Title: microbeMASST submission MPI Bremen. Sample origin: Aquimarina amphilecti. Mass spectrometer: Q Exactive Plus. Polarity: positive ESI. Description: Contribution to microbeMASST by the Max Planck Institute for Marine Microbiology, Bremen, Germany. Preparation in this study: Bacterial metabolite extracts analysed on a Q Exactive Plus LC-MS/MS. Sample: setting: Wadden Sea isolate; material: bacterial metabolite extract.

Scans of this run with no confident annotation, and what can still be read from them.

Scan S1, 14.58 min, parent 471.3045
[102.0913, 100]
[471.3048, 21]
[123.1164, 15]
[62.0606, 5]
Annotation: Best ion formula, uncertain: C24H43N2O7+.
Annotated peaks: 471.3048 C24H43N2O7+ (precursor); 123.1164 C9H15+; 102.0913 C5H12NO+; 62.0606 C2H8NO+

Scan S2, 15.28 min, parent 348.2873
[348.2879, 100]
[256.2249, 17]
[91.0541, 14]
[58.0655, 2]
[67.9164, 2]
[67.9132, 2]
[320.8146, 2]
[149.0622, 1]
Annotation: Small ions: 91.0541 C7H7+, 58.0655 C3H8N+. Formula: undetermined. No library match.

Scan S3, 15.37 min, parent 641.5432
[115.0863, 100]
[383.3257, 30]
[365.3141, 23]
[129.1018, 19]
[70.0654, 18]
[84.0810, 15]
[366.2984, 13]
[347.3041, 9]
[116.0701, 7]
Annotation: Likely formula C37H72N2O6 ([M+H]+, ion C37H73N2O6+). Likely class: Carboxylic acids and derivatives.
Annotated peaks: 383.3257 C22H43N2O3+; 366.2984 C22H40NO3+; 347.3041 C22H39N2O+; 129.1018 C6H13N2O+; 116.0701 C5H10NO2+; 115.0863 C5H11N2O+; 84.0810 C5H10N+; 70.0654 C4H8N+
Candidates for C37H72N2O6 [M+H]+, with the chance of each: CC(C)CCCCCCCCCCCC(CC(=O)NC(CCCN)C(=O)O)OC(=O)CC(O)CCCCCCCCCC(C)C (in silico) 0.12; CC(C)CCCCCCCCCCCC(O)CC(=O)NC(CCCN)C(=O)OC(CCCCCCCCCC(C)C)CC(=O)O (in silico) 0.04; none of these 0.84

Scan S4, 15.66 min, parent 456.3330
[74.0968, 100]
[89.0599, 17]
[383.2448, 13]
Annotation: Small ions: 89.0599 C4H9O2+, 74.0968 C4H12N+. Formula: undetermined. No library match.

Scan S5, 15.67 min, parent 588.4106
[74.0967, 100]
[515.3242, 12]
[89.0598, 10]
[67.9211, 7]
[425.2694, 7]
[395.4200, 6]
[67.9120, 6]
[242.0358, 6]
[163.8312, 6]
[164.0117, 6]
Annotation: Small ions: 89.0598 C4H9O2+, 74.0967 C4H12N+. Formula: undetermined. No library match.

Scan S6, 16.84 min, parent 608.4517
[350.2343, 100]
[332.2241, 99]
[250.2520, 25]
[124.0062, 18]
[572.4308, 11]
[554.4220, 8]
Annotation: [M+H]+ of C32H65NO7S; a weak lead is RIF-1, CC(C)CCCCCCCCCCC(O)C(=O)NC(CS(=O)(=O)O)C(O)CC(O)CCCCCCCCCC(C)C or something close to it.
Annotated peaks: 554.4220 C32H60NO4S+ loss of 3 H2O; 350.2343 C17H36NO4S+; 332.2241 C17H34NO3S+; 250.2520 C17H32N+; 124.0062 C2H6NO3S+
Candidates for C32H65NO7S [M+H]+, with the chance of each: RIF-1, CC(C)CCCCCCCCCCC(O)C(=O)NC(CS(=O)(=O)O)C(O)CC(O)CCCCCCCCCC(C)C 0.21; none of these 0.79

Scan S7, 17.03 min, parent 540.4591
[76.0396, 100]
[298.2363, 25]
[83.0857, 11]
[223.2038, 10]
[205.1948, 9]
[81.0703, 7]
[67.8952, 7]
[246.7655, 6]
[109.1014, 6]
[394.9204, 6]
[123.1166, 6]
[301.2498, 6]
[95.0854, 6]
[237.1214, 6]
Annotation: [M+H]+ of C32H61NO5; a weak lead is CC(C)CCCCCCCCCCCC(=O)OC(CCCCCCCCCC(C)C)CC(=O)NCC(=O)O or something close to it. Likely class: Carboxylic acids and derivatives.
Annotated peaks: 298.2363 C17H32NO3+; 205.1948 C15H25+; 123.1166 C9H15+; 109.1014 C8H13+; 95.0854 C7H11+; 83.0857 C6H11+; 81.0703 C6H9+; 76.0396 C2H6NO2+
Candidates for C32H61NO5 [M+H]+, with the chance of each: CC(C)CCCCCCCCCCCC(=O)OC(CCCCCCCCCC(C)C)CC(=O)NCC(=O)O 0.13; 2-(8-pentadecanoyloxypentadecanoylamino)acetic acid, CCCCCCCCCCCCCCC(=O)OC(CCCCCCC)CCCCCCC(=O)NCC(=O)O 0.08; 2-(8-tetradecanoyloxyhexadecanoylamino)acetic acid, CCCCCCCCCCCCCC(=O)OC(CCCCCCCC)CCCCCCC(=O)NCC(=O)O 0.05; CC(C)CCCCCCCCCCC(=O)OC(CCCCCCCCCCC(C)C)CC(=O)NCC(=O)O 0.04; none of these 0.70

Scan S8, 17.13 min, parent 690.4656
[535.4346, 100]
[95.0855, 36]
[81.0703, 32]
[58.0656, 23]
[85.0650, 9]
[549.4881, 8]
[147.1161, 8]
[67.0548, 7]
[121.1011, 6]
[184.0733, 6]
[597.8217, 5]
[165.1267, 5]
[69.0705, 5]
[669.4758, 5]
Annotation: Likely formula C36H68NO9P ([M+H]+, ion C36H69NO9P+).
Annotated peaks: 549.4881 C35H65O4+; 535.4346 C33H59O5+; 184.0733 C5H15NO4P+; 165.1267 C11H17O+; 147.1161 C11H15+; 121.1011 C9H13+; 95.0855 C7H11+; 85.0650 C5H9O+; 81.0703 C6H9+; 69.0705 C5H9+; 67.0548 C5H7+; 58.0656 C3H8N+

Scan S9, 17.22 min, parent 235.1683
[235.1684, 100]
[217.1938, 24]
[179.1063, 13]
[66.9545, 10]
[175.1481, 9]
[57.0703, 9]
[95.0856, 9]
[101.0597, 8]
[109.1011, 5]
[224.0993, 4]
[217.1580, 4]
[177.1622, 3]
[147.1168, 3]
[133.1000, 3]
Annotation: Composition C15H23O2+; not identified further.
Annotated peaks: 235.1684 C15H23O2+ (precursor); 217.1580 C15H21O+ loss of H2O; 179.1063 C11H15O2+ loss of C4H8; 175.1481 C13H19+ loss of C2H4O2; 147.1168 C11H15+ loss of C4H8O2; 133.1000 C10H13+; 109.1011 C8H13+; 101.0597 C5H9O2+; 95.0856 C7H11+; 57.0703 C4H9+

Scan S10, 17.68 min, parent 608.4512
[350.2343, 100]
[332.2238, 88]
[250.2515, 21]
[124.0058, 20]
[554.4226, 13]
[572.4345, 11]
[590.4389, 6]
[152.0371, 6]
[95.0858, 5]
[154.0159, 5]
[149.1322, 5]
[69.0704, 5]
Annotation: [M+H]+ of C32H65NO7S; a weak lead is RIF-1, CC(C)CCCCCCCCCCC(O)C(=O)NC(CS(=O)(=O)O)C(O)CC(O)CCCCCCCCCC(C)C or something close to it.
Annotated peaks: 572.4345 C32H62NO5S+ loss of 2 H2O; 554.4226 C32H60NO4S+ loss of 3 H2O; 350.2343 C17H36NO4S+; 332.2238 C17H34NO3S+; 154.0159 C3H8NO4S+; 152.0371 C4H10NO3S+; 149.1322 C11H17+; 124.0058 C2H6NO3S+; 95.0858 C7H11+; 69.0704 C5H9+
Candidates for C32H65NO7S [M+H]+, with the chance of each: RIF-1, CC(C)CCCCCCCCCCC(O)C(=O)NC(CS(=O)(=O)O)C(O)CC(O)CCCCCCCCCC(C)C 0.21; none of these 0.79

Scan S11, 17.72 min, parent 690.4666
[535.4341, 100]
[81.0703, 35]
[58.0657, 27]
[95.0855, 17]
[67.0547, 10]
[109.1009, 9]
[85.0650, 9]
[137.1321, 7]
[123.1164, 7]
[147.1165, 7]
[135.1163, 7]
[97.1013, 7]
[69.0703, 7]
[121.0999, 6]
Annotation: Likely formula C36H68NO9P ([M+H]+, ion C36H69NO9P+). Likely class: Glycerophospholipids.
Annotated peaks: 535.4341 C33H59O5+; 147.1165 C11H15+; 137.1321 C10H17+; 135.1163 C10H15+; 123.1164 C9H15+; 109.1009 C8H13+; 97.1013 C7H13+; 95.0855 C7H11+; 85.0650 C5H9O+; 81.0703 C6H9+; 69.0703 C5H9+; 67.0547 C5H7+; 58.0657 C3H8N+

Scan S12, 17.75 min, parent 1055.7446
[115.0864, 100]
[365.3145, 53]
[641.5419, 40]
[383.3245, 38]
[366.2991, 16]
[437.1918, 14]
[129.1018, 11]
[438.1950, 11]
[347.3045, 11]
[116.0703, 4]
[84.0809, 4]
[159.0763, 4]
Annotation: Small ions: 129.1018 C6H13N2O+, 115.0864 C5H11N2O+. Formula: undetermined. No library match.

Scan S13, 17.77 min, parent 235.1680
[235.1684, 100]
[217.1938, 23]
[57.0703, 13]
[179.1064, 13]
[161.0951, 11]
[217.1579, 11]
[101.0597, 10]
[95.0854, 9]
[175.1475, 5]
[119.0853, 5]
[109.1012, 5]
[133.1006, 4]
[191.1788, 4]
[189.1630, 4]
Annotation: Likely formula C15H22O2 ([M+H]+, ion C15H23O2+).
Annotated peaks: 235.1684 C15H23O2+ (precursor); 217.1579 C15H21O+ loss of H2O; 191.1788 C14H23+ loss of CO2; 189.1630 C14H21+ loss of CH2O2; 179.1064 C11H15O2+ loss of C4H8; 175.1475 C13H19+ loss of C2H4O2; 161.0951 C11H13O+ loss of C4H10O; 133.1006 C10H13+; 119.0853 C9H11+; 109.1012 C8H13+; 101.0597 C5H9O2+; 95.0854 C7H11+; 57.0703 C4H9+

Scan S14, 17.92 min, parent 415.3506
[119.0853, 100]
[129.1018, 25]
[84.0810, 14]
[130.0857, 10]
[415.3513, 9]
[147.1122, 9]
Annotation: Likely formula C23H46N2O4 ([M+H]+, ion C23H47N2O4+). Likely class: Carboxylic acids and derivatives.
Annotated peaks: 415.3513 C23H47N2O4+ (precursor); 147.1122 C6H15N2O2+; 130.0857 C6H12NO2+; 129.1018 C6H13N2O+; 119.0853 C9H11+; 84.0810 C5H10N+
Candidates for C23H46N2O4 [M+H]+, with the chance of each: CCCCCCCCCCCCCCC(O)CC(=O)NC(CCCCN)C(=O)O 0.30; none of these 0.70

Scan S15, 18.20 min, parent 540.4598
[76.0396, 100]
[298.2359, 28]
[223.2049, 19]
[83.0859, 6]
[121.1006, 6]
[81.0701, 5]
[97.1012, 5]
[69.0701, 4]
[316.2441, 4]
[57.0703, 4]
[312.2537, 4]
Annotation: [M+H]+ of C32H61NO5; a weak lead is CC(C)CCCCCCCCCCCC(=O)OC(CCCCCCCCCC(C)C)CC(=O)NCC(=O)O or something close to it. Likely class: Carboxylic acids and derivatives.
Annotated peaks: 312.2537 C18H34NO3+; 223.2049 C15H27O+; 121.1006 C9H13+; 97.1012 C7H13+; 83.0859 C6H11+; 81.0701 C6H9+; 76.0396 C2H6NO2+; 69.0701 C5H9+; 57.0703 C4H9+
Candidates for C32H61NO5 [M+H]+, with the chance of each: CC(C)CCCCCCCCCCCC(=O)OC(CCCCCCCCCC(C)C)CC(=O)NCC(=O)O 0.14; 2-(8-pentadecanoyloxypentadecanoylamino)acetic acid, CCCCCCCCCCCCCCC(=O)OC(CCCCCCC)CCCCCCC(=O)NCC(=O)O 0.08; 2-(8-tetradecanoyloxyhexadecanoylamino)acetic acid, CCCCCCCCCCCCCC(=O)OC(CCCCCCCC)CCCCCCC(=O)NCC(=O)O 0.05; CC(C)CCCCCCCCCCC(=O)OC(CCCCCCCCCCC(C)C)CC(=O)NCC(=O)O 0.04; none of these 0.69

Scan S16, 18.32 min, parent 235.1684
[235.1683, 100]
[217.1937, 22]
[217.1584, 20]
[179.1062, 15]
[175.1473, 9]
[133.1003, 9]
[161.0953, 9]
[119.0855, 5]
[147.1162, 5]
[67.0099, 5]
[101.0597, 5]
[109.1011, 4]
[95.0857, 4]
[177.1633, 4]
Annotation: Likely formula C15H22O2 ([M+H]+, ion C15H23O2+).
Annotated peaks: 235.1683 C15H23O2+ (precursor); 217.1584 C15H21O+ loss of H2O; 179.1062 C11H15O2+ loss of C4H8; 177.1633 C13H21+ loss of C2H2O2; 175.1473 C13H19+ loss of C2H4O2; 161.0953 C11H13O+ loss of C4H10O; 147.1162 C11H15+ loss of C4H8O2; 133.1003 C10H13+; 119.0855 C9H11+; 109.1011 C8H13+; 101.0597 C5H9O2+; 95.0857 C7H11+

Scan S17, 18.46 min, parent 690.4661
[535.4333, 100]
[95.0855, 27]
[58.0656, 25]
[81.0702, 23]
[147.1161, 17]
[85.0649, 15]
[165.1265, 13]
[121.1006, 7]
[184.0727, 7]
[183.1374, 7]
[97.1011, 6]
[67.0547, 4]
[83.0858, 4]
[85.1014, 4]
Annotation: Likely formula C36H68NO9P ([M+H]+, ion C36H69NO9P+). Likely class: Glycerophospholipids.
Annotated peaks: 535.4333 C33H59O5+; 184.0727 C5H15NO4P+; 183.1374 C11H19O2+; 165.1265 C11H17O+; 147.1161 C11H15+; 121.1006 C9H13+; 97.1011 C7H13+; 95.0855 C7H11+; 85.1014 C6H13+; 85.0649 C5H9O+; 83.0858 C6H11+; 81.0702 C6H9+; 67.0547 C5H7+; 58.0656 C3H8N+

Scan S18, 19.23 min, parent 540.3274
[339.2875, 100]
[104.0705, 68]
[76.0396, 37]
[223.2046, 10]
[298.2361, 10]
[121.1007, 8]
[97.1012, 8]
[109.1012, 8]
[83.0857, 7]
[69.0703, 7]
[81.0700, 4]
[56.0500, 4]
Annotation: Small ions: 121.1007 C9H13+, 109.1012 C8H13+, 104.0705 C4H10NO2+, 97.1012 C7H13+, 83.0857 C6H11+, 76.0396 C2H6NO2+, 69.0703 C5H9+. Formula: undetermined. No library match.

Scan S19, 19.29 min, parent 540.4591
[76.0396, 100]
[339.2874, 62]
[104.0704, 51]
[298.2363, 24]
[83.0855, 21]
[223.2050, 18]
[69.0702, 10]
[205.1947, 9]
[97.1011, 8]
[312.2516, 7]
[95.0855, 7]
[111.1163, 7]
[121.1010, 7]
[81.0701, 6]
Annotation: [M+H]+ of C32H61NO5; a weak lead is CC(C)CCCCCCCCCCCC(=O)OC(CCCCCCCCCC(C)C)CC(=O)NCC(=O)O or something close to it. Likely class: Carboxylic acids and derivatives.
Annotated peaks: 312.2516 C18H34NO3+; 298.2363 C17H32NO3+; 223.2050 C15H27O+; 205.1947 C15H25+; 121.1010 C9H13+; 111.1163 C8H15+; 104.0704 C4H10NO2+; 97.1011 C7H13+; 95.0855 C7H11+; 83.0855 C6H11+; 81.0701 C6H9+; 76.0396 C2H6NO2+; 69.0702 C5H9+
Candidates for C32H61NO5 [M+H]+, with the chance of each: CC(C)CCCCCCCCCCCC(=O)OC(CCCCCCCCCC(C)C)CC(=O)NCC(=O)O 0.13; 2-(8-pentadecanoyloxypentadecanoylamino)acetic acid, CCCCCCCCCCCCCCC(=O)OC(CCCCCCC)CCCCCCC(=O)NCC(=O)O 0.08; 2-(8-tetradecanoyloxyhexadecanoylamino)acetic acid, CCCCCCCCCCCCCC(=O)OC(CCCCCCCC)CCCCCCC(=O)NCC(=O)O 0.05; CC(C)CCCCCCCCCCC(=O)OC(CCCCCCCCCCC(C)C)CC(=O)NCC(=O)O 0.04; none of these 0.70

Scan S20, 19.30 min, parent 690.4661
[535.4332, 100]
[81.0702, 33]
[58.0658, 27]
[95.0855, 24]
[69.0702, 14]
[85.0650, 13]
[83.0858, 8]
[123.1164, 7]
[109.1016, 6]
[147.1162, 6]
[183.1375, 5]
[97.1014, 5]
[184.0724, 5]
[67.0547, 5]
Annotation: Likely formula C36H68NO9P ([M+H]+, ion C36H69NO9P+). Likely class: Glycerophospholipids.
Annotated peaks: 535.4332 C33H59O5+; 184.0724 C5H15NO4P+; 183.1375 C11H19O2+; 147.1162 C11H15+; 123.1164 C9H15+; 109.1016 C8H13+; 97.1014 C7H13+; 95.0855 C7H11+; 85.0650 C5H9O+; 83.0858 C6H11+; 81.0702 C6H9+; 69.0702 C5H9+; 67.0547 C5H7+; 58.0658 C3H8N+

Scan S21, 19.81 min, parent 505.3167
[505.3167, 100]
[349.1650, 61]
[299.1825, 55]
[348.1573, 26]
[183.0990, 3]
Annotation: Best ion formula, uncertain: C24H50NaO7S+.
Annotated peaks: 505.3167 C24H50NaO7S+ (precursor); 349.1650 C14H30NaO6S+; 299.1825 C14H28NaO5+; 183.0990 C8H16NaO3+

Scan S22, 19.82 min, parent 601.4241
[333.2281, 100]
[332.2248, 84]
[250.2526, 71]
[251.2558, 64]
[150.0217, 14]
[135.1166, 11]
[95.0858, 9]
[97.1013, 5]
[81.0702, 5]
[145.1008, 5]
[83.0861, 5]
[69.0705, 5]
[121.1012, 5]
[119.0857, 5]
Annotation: Small ions: 145.1008 C11H13+, 135.1166 C10H15+, 97.1013 C7H13+, 95.0858 C7H11+, 81.0702 C6H9+. Formula: undetermined. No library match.

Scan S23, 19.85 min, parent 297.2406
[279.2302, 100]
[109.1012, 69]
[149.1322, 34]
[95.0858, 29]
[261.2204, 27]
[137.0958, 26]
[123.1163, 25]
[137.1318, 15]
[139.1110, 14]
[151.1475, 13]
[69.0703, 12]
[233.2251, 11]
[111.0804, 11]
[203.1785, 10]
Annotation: Likely formula C18H32O3 ([M+H]+, ion C18H33O3+).
Annotated peaks: 261.2204 C18H29O+ loss of 2 H2O; 233.2251 C17H29+ loss of CH2O2 + H2O; 203.1785 C15H23+ loss of C3H10O3; 151.1475 C11H19+; 149.1322 C11H17+; 139.1110 C9H15O+; 137.1318 C10H17+; 137.0958 C9H13O+; 123.1163 C9H15+; 111.0804 C7H11O+; 109.1012 C8H13+; 95.0858 C7H11+; 69.0703 C5H9+

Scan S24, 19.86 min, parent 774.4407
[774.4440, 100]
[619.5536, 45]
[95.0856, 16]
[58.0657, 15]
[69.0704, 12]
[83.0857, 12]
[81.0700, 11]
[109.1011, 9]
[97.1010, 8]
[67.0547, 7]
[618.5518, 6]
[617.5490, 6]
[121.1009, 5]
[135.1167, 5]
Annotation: Small ions: 135.1167 C10H15+, 121.1009 C9H13+, 109.1011 C8H13+, 97.1010 C7H13+, 95.0856 C7H11+, 83.0857 C6H11+, 81.0700 C6H9+, 69.0704 C5H9+, 67.0547 C5H7+, 58.0657 C3H8N+. Formula: undetermined. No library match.

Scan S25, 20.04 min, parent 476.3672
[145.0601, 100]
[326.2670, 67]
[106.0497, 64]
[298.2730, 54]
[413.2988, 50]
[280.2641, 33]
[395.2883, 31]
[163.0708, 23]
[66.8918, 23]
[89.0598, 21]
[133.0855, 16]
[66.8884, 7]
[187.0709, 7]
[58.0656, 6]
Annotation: Likely formula C24H46N2O6 ([M+NH4]+, ion C24H50N3O6+).
Annotated peaks: 413.2988 C22H41N2O5+ loss of C2H9NO; 395.2883 C22H39N2O4+ loss of C2H11NO2; 298.2730 C18H36NO2+; 280.2641 C18H34NO+; 187.0709 C7H11N2O4+; 163.0708 C5H11N2O4+; 145.0601 C5H9N2O3+; 106.0497 C3H8NO3+; 58.0656 C3H8N+

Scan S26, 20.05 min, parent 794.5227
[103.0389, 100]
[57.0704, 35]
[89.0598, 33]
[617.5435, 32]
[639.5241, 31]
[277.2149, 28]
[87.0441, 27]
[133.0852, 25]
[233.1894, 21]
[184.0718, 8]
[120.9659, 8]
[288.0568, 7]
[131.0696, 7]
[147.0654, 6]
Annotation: Small ions: 103.0389 C4H7O3+, 89.0598 C4H9O2+, 87.0441 C4H7O2+, 57.0704 C4H9+. Formula: undetermined. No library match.

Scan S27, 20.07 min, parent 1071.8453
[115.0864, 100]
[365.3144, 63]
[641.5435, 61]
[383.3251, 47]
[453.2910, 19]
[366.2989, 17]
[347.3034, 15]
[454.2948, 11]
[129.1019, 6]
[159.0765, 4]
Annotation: Small ions: 129.1019 C6H13N2O+, 115.0864 C5H11N2O+. Formula: undetermined. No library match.

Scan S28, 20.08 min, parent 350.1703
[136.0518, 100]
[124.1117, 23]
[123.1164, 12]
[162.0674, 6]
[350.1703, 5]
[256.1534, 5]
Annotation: Small ions: 124.1117 C8H14N+, 123.1164 C9H15+. Formula candidates: C15H29NO6P+ (100% of fragment height). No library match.

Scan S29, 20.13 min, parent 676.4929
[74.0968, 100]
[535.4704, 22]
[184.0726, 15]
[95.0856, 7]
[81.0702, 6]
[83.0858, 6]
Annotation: Small ions: 95.0856 C7H11+, 83.0858 C6H11+, 81.0702 C6H9+, 74.0968 C4H12N+. Formula candidates: C34H71NNaO10+ (87% of fragment height). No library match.
